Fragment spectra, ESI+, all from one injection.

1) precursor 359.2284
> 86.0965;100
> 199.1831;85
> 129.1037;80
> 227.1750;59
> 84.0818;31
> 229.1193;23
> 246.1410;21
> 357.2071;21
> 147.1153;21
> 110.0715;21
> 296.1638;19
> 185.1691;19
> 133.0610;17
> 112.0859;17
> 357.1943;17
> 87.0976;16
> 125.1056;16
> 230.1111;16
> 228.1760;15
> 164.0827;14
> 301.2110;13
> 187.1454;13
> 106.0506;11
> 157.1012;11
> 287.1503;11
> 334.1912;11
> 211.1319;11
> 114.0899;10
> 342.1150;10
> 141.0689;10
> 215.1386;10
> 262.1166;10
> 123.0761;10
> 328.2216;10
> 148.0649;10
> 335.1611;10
Ion formula probably C16H31N4O5+. Retention 1.5 min.

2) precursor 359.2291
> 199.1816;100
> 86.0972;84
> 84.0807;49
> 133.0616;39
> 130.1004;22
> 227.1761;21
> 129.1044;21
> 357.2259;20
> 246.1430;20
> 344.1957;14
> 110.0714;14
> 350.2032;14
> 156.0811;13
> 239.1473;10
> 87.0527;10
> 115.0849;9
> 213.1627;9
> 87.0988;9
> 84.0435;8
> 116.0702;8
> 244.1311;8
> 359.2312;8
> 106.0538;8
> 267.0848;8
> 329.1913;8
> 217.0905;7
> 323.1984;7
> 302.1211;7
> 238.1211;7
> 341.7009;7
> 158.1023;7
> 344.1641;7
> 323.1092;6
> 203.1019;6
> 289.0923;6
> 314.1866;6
Ion formula probably C16H31N4O5+. Confidence 0.58. Retention 1.5 min.
Chance of each structure for C16H30N4O5 [M+H]+: Ile-Leu-Asn, CCC(C)C(N)C(=O)NC(CC(C)C)C(=O)NC(CC(N)=O)C(=O)O: 0.14 | Ile-Ile-Asn, CCC(C)C(N)C(=O)NC(C(=O)NC(CC(N)=O)C(=O)O)C(C)CC: 0.12 | Leu-Ile-Asn, CCC(C)C(NC(=O)C(N)CC(C)C)C(=O)NC(CC(N)=O)C(=O)O: 0.10 | Leu-Leu-Asn, CC(C)CC(N)C(=O)NC(CC(C)C)C(=O)NC(CC(N)=O)C(=O)O: 0.04 | none of these: 0.60

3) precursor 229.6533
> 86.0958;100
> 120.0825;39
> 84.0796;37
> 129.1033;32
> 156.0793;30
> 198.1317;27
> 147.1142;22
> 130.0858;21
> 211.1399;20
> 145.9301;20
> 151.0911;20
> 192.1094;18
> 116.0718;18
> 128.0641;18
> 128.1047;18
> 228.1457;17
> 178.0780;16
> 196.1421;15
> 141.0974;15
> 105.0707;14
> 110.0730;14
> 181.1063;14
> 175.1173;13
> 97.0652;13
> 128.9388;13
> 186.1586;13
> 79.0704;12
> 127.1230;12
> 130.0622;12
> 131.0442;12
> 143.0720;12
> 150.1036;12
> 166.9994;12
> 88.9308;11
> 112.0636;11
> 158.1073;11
Unassigned. Retention 1.5 min.

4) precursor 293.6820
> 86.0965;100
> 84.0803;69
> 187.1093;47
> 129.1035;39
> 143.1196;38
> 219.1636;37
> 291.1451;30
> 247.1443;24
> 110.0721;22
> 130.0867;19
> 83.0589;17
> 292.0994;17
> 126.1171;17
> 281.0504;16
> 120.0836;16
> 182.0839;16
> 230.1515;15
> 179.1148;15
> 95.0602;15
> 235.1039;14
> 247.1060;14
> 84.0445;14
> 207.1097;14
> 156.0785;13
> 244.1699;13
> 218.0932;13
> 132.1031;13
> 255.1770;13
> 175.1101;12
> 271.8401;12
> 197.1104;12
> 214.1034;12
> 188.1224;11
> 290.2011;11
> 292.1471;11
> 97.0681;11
Low-mass fragments fit 86.0965 C5H12N+, 84.0803 C5H10N+, 84.0445 C4H6NO+. Retention 1.6 min.

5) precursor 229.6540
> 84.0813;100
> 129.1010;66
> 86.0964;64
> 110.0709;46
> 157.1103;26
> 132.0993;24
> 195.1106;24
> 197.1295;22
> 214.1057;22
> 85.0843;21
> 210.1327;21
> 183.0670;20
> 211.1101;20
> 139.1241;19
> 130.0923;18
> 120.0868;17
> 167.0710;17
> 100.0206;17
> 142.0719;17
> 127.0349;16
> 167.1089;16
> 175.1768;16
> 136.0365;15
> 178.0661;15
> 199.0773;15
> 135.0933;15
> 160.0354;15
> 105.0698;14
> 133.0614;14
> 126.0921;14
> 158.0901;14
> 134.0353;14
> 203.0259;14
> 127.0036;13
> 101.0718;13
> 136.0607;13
No confident match or formula. Retention 1.6 min.

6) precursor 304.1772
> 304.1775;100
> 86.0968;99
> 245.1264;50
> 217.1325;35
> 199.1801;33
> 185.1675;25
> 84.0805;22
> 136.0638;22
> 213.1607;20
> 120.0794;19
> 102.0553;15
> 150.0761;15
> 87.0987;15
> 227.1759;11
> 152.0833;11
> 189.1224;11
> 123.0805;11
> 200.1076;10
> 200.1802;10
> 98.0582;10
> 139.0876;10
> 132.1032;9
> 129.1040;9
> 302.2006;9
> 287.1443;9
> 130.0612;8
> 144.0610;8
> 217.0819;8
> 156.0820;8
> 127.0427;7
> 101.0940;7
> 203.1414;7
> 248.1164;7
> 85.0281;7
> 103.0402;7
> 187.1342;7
[M+H]+ of C15H21N5O2; a weak lead is N=C(N)NCCCC1NC(=O)C(Cc2ccccc2)NC1=O or something close to it. A better scan would help confirm this. Confidence 0.68. Retention 1.6 min.
Chance of each structure for C15H21N5O2 [M+H]+: N=C(N)NCCCC1NC(=O)C(Cc2ccccc2)NC1=O: 0.68 | none of these: 0.32

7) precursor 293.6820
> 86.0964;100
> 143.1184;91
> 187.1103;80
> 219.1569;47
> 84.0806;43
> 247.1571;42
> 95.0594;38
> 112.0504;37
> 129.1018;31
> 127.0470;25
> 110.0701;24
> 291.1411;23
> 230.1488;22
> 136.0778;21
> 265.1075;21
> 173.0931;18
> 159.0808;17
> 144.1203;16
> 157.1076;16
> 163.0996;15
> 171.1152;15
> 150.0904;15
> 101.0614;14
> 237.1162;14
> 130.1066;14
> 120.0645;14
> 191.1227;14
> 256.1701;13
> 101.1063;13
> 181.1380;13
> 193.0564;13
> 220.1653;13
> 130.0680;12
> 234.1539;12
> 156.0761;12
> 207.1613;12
Low-mass fragments fit 86.0964 C5H12N+, 84.0806 C5H10N+. Retention 1.6 min.

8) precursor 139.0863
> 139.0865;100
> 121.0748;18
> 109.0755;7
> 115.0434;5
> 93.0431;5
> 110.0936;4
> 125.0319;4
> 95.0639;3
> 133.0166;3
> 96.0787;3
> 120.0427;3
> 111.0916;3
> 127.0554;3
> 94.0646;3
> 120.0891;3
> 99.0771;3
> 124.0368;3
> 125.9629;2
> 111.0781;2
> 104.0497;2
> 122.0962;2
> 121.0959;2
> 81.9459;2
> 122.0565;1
The ion is C7H11N2O+. A better scan would help confirm this. Retention 1.6 min.

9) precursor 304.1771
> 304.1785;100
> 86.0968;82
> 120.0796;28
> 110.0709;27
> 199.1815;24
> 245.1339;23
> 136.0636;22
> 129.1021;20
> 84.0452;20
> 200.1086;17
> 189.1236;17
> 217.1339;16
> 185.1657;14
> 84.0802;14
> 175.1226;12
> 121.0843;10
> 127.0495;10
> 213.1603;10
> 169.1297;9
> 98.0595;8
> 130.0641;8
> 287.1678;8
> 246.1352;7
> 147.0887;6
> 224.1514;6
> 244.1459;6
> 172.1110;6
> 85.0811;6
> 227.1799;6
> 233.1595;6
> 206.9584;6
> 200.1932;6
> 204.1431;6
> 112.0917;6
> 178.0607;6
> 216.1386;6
[M+H]+ of C15H21N5O2; a weak lead is N=C(N)NCCCC1NC(=O)C(Cc2ccccc2)NC1=O or something close to it. Likely class: Carboxylic acids and derivatives. A better scan would help confirm this. Confidence 0.67. Retention 1.6 min.
Chance of each structure for C15H21N5O2 [M+H]+: N=C(N)NCCCC1NC(=O)C(Cc2ccccc2)NC1=O: 0.67 | none of these: 0.33

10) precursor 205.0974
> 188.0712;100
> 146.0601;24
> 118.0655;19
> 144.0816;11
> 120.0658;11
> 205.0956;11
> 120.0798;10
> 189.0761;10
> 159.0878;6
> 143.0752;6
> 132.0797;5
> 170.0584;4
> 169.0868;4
Likely Tryptophan, NC(Cc1c[nH]c2ccccc12)C(=O)O (C11H12N2O2, [M+H]+). Likely class: Indoles and derivatives. A better scan would help confirm this. Confidence 0.81. Retention 1.6 min.
Chance of each structure for C11H12N2O2 [M+H]+: Tryptophan, NC(Cc1c[nH]c2ccccc12)C(=O)O: 0.81 | none of these: 0.19

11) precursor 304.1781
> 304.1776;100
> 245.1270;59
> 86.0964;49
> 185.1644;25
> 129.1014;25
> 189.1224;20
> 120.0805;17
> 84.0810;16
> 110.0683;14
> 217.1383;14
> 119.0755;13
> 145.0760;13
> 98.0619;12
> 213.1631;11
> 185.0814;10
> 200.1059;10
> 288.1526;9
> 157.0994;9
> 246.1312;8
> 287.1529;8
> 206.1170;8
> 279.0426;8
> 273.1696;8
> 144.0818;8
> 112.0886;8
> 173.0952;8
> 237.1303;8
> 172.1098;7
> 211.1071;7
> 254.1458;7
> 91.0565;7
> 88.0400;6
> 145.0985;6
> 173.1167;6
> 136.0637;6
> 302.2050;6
Peaks explained: 145.0760 C9H9N2+, 120.0805 C8H10N+, 86.0964 C5H12N+, 84.0810 C5H10N+. Ion formula probably C15H22N5O2+. Confidence 0.58. Retention 1.6 min.
Chance of each structure for C15H21N5O2 [M+H]+: N=C(N)NCCCC1NC(=O)C(Cc2ccccc2)NC1=O: 0.44 | none of these: 0.56

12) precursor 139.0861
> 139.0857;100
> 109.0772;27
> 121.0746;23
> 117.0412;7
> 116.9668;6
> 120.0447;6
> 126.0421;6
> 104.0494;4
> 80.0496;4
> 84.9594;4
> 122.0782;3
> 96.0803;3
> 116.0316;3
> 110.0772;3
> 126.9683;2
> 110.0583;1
The ion is C7H11N2O+. A better scan would help confirm this. Retention 1.6 min.

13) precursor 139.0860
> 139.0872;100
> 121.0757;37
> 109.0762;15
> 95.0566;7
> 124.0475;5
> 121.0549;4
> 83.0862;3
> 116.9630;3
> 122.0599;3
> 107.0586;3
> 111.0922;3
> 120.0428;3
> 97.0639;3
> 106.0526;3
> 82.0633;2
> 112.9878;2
Ion formula probably C7H11N2O+. Confidence 0.73. Retention 1.6 min.

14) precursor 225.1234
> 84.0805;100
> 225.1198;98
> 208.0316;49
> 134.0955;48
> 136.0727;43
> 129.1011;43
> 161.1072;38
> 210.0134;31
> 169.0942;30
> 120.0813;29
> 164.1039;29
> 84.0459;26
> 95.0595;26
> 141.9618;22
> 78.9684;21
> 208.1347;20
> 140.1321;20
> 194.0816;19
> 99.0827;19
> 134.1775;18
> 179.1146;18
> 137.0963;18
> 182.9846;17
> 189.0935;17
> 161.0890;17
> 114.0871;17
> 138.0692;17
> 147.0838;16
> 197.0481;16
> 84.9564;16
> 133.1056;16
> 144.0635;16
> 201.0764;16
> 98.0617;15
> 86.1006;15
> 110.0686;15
Neutral losses: CH5N to 194.0816, CH2O2 + H2O to 161.1072. Low-mass fragments fit 161.1072 C10H13N2+, 120.0813 C8H10N+, 84.0805 C5H10N+. Retention 1.6 min.

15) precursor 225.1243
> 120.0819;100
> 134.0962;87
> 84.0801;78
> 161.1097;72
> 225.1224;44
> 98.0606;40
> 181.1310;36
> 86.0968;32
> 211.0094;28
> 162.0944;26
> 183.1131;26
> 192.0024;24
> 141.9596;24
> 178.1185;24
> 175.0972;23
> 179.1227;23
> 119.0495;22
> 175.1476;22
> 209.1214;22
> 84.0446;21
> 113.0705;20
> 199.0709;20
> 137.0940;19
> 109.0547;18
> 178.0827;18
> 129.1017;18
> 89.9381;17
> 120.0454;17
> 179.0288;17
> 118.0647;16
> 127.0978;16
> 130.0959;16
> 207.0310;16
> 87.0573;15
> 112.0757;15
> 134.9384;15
Ion formula probably C11H17N2O3+. Retention 1.6 min.

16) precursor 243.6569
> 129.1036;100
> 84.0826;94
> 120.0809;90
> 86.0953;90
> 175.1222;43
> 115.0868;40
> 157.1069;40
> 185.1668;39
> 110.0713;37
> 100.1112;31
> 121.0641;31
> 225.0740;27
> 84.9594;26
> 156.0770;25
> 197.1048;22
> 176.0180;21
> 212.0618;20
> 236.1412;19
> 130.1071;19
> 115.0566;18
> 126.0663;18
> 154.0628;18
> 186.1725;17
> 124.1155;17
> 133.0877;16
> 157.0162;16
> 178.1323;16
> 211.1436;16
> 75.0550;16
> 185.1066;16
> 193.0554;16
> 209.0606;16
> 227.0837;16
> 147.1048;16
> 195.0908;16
Unknown. Retention 1.6 min.

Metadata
Sample origin: Eggerthella lenta
Mass spectrometer: maXis
Preparation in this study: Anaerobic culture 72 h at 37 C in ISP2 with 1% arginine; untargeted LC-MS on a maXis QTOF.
Setting: anaerobic, 37 C
Method: maXis
Strain: AN51LG
Time: 72 h
Medium: ISP2 with 1% arginine
Study: UCSF E lenta cultures of 30 isolates
Accession: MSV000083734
